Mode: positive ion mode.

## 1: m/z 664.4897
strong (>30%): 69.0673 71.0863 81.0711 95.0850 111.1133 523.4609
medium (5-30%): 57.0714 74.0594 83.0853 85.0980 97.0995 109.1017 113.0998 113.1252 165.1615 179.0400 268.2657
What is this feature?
Likely the lipid PE 30:0 (C35H70NO8P, [M+H]+). Retention 1648 s.
Peak assignments: 268.2657 C17H34NO+ | 109.1017 C8H13+ | 97.0995 C7H13+ | 95.0850 C7H11+ | 83.0853 C6H11+ | 81.0711 C6H9+ | 74.0594 C3H8NO+ | 71.0863 C5H11+ | 57.0714 C4H9+

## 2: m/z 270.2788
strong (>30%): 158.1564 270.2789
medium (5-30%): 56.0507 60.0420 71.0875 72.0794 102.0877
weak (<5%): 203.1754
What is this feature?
Composition C17H36NO+; not identified further. A better scan would help confirm this. Retention 1659 s.

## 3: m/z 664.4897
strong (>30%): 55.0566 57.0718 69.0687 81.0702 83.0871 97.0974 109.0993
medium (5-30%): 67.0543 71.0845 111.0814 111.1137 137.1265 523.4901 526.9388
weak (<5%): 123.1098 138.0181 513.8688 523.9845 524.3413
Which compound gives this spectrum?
Ion formula probably C35H71NO8P+. Retention 1661 s.
Peak assignments: 111.0814 C7H11O+ | 109.0993 C8H13+ | 83.0871 C6H11+ | 81.0702 C6H9+ | 71.0845 C5H11+ | 69.0687 C5H9+ | 67.0543 C5H7+

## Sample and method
Species: Nocardia sp.
Acquired on: 6530A Q-TOF LC/MS
Strain: CC216A
Latitude and longitude as deposited: 26.59 N, 102.03 W
Title: Mexican Actinobacterial Isolates
